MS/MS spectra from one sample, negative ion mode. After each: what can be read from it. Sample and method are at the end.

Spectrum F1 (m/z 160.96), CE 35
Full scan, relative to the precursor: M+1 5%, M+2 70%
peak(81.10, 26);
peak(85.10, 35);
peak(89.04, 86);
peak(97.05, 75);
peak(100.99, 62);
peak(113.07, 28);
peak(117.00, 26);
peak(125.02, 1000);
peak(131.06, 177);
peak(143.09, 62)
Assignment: The ion is C6H3Cl2O-. Possibly formed in the source. tR 43.1 min.

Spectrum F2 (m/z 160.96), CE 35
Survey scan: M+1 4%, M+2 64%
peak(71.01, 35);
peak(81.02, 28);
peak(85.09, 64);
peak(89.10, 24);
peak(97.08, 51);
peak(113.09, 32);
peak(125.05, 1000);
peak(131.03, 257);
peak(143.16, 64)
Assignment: Tentative composition C6H3Cl2O-. Possibly formed in the source. tR 43.1 min.

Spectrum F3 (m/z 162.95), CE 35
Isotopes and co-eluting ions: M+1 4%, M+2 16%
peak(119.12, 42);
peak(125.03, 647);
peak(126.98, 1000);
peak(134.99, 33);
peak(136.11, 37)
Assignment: Tentative composition C6H3Cl2O-. What was isolated is the M+2 isotope of that ion. tR 43.1 min.

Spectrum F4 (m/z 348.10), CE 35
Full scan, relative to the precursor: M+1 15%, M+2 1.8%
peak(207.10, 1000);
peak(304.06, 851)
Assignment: [M-H]- of C16H19N3O4S; a weak lead is Ampicillin, CC1(C)SC2C(NC(=O)C(N)c3ccccc3)C(=O)N2C1C(=O)O or something close to it. This scan alone may not settle the call. tR 43.1 min.
Possible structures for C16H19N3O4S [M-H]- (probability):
- Ampicillin, CC1(C)SC2C(NC(=O)C(N)c3ccccc3)C(=O)N2C1C(=O)O 0.56
- CC1(C)SC2CN(NC(=O)Cc3ccccc3)C(=O)N2C1C(=O)O 0.06
- Penicillin T, CC1(C)SC2C(NC(=O)Cc3ccc(N)cc3)C(=O)N2C1C(=O)O 0.06
- cephradine, CC1=C(C(=O)O)N2C(=O)C(NC(=O)C(N)C3=CCC=CC3)C2SC1 0.04
- none of these 0.28

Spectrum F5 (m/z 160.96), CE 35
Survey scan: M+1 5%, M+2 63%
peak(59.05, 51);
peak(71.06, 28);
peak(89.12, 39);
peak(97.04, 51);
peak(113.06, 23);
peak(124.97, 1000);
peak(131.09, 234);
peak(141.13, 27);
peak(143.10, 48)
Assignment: The ion is C6H3Cl2O-. Possibly formed in the source. tR 43.1 min.

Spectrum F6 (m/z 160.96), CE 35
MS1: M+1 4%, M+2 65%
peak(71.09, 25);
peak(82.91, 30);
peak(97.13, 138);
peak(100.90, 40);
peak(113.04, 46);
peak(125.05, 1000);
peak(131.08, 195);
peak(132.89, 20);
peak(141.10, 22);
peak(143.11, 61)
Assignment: Tentative composition C6H3Cl2O-. Possibly formed in the source. tR 43.1 min.

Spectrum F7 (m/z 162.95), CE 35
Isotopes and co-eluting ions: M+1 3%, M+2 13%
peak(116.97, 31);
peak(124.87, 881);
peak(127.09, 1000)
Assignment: Tentative composition C6H3Cl2O-. What was isolated is the M+2 isotope of that ion. tR 43.2 min.

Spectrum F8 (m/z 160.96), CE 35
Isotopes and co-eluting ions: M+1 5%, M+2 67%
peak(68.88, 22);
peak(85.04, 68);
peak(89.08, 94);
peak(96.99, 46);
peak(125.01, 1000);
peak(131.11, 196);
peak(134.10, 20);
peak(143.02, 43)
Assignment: Tentative composition C6H3Cl2O-. Possibly formed in the source. tR 43.2 min.

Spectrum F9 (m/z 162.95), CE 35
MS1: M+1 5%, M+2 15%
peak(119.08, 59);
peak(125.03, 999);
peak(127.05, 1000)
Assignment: Tentative composition C6H3Cl2O-. What was isolated is the M+2 isotope of that ion. tR 43.2 min.

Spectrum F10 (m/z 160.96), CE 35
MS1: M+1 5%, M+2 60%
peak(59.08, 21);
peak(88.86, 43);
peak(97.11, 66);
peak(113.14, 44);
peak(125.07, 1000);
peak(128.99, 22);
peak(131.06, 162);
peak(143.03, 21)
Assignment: Tentative composition C6H3Cl2O-. Possibly formed in the source. tR 43.2 min.

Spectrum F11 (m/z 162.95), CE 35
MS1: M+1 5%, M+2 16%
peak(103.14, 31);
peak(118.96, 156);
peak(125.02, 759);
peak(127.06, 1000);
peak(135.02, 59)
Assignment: Tentative composition C6H3Cl2O-. What was isolated is the M+2 isotope of that ion. tR 43.2 min.

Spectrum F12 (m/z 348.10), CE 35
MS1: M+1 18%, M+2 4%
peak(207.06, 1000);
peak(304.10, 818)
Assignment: [M-H]- of C16H19N3O4S; a weak lead is Ampicillin, CC1(C)SC2C(NC(=O)C(N)c3ccccc3)C(=O)N2C1C(=O)O or something close to it. This scan alone may not settle the call. tR 43.2 min.
Possible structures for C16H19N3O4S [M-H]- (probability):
- Ampicillin, CC1(C)SC2C(NC(=O)C(N)c3ccccc3)C(=O)N2C1C(=O)O 0.56
- CC1(C)SC2CN(NC(=O)Cc3ccccc3)C(=O)N2C1C(=O)O 0.06
- Penicillin T, CC1(C)SC2C(NC(=O)Cc3ccc(N)cc3)C(=O)N2C1C(=O)O 0.06
- cephradine, CC1=C(C(=O)O)N2C(=O)C(NC(=O)C(N)C3=CCC=CC3)C2SC1 0.04
- none of these 0.28

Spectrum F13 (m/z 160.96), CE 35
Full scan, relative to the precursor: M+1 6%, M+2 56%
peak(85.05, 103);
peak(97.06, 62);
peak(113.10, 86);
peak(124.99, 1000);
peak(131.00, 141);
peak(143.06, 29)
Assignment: Tentative composition C6H3Cl2O-. Possibly formed in the source. tR 43.2 min.

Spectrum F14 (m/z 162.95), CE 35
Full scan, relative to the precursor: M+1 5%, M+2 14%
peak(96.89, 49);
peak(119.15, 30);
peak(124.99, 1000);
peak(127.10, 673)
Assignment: Tentative composition C6H3Cl2O-. What was isolated is the M+2 isotope of that ion. tR 43.2 min.

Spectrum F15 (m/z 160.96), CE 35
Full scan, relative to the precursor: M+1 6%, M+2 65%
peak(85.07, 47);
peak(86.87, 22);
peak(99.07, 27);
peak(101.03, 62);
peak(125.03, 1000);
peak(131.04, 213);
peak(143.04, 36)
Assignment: The ion is C6H3Cl2O-. Possibly formed in the source. tR 43.3 min.

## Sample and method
Listed for the study as a whole: Jatropha curcas, blank sample
MS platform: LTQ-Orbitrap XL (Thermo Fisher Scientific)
This injection: tissue: fruit; dev stage: stage 4; organism: Jatropha curcas
Study: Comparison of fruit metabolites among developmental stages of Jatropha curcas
